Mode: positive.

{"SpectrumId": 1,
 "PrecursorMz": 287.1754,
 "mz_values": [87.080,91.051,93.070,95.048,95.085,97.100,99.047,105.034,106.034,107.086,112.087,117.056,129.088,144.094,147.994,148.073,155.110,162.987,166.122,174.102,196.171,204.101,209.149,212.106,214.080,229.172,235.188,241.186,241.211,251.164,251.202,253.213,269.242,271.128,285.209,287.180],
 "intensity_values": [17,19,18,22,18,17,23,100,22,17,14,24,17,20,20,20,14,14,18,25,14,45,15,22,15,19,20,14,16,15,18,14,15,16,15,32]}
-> Tentative formulas, best first: C17H23N2O2+ (score 0.40, explains 44%). Low-mass fragments fit 107.086 C8H11+, 93.070 C7H9+. It comes off at 6.0 min.

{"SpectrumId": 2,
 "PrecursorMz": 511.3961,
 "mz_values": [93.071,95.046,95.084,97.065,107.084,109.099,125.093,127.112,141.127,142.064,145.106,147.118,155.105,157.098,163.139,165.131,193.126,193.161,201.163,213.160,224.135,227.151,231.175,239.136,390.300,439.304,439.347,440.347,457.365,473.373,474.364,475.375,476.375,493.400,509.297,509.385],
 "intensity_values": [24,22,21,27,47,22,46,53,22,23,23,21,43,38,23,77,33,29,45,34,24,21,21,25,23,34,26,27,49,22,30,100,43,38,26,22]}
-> Precursor loses 2 H2O to 475.375, 3 H2O to 457.365. Low-mass fragments fit 127.112 C8H15O+, 93.071 C7H9+. It comes off at 6.0 min.

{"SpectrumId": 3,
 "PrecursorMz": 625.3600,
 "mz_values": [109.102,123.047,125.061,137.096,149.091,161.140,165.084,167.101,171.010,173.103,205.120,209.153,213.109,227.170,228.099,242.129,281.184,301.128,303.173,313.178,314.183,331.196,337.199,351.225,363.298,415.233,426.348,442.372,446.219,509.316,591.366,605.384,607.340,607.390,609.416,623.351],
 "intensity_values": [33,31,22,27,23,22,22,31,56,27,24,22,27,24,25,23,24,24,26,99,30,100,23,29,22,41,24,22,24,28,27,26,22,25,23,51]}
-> Ion formula probably C33H53O11+. A better scan would help confirm this. Some main peaks are unassigned, so the spectrum may be mixed. It comes off at 6.0 min.

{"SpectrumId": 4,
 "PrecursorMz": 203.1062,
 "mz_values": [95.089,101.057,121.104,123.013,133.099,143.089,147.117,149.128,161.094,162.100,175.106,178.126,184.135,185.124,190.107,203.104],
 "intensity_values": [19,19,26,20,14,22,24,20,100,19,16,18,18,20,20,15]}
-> Ion formula probably C13H15O2+. Some main peaks are unassigned, so the spectrum may be mixed. It comes off at 6.4 min.

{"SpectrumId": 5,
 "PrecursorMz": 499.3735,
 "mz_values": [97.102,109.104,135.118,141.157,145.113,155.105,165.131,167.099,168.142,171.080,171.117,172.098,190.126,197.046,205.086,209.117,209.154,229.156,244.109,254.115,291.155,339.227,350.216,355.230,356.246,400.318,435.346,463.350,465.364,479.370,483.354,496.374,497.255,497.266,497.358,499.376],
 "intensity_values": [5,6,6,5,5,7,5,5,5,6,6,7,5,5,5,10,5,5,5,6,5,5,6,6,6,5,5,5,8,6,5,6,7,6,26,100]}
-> Precursor loses 2 H2O to 463.350. Low-mass fragments fit 172.098 C8H14NO3+, 171.117 C13H15+, 97.102 C7H13+. It comes off at 7.1 min.

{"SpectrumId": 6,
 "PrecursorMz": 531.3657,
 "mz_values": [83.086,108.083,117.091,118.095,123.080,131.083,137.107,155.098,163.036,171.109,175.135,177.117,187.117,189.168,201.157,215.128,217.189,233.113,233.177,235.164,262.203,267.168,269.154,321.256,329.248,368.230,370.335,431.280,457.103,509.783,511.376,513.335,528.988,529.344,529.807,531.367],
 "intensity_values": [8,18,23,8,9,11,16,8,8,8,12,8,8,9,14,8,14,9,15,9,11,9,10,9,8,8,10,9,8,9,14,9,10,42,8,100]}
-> Low-mass fragments fit 137.107 C8H13N2+, 83.086 C6H11+. It comes off at 7.4 min.

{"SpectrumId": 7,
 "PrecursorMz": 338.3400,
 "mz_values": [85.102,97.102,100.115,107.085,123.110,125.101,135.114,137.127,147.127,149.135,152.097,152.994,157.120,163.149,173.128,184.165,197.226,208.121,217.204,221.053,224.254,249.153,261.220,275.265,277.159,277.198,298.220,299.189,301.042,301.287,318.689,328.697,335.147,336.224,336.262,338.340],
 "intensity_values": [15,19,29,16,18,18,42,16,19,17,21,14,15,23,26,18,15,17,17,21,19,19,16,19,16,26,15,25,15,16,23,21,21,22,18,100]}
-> Ion formula probably C22H44NO+. A better scan would help confirm this. Some main peaks are unassigned, so the spectrum may be mixed. It comes off at 7.4 min.

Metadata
Listed for the study as a whole: Homo sapiens, environmental samples
MS platform: maXis
Study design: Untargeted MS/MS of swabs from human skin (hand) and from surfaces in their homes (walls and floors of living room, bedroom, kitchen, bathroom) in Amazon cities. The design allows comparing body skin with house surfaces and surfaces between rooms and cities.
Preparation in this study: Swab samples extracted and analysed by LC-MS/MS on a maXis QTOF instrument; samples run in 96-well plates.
Sample: material: house wall surface
Data set: Amazon skin and environmental samples
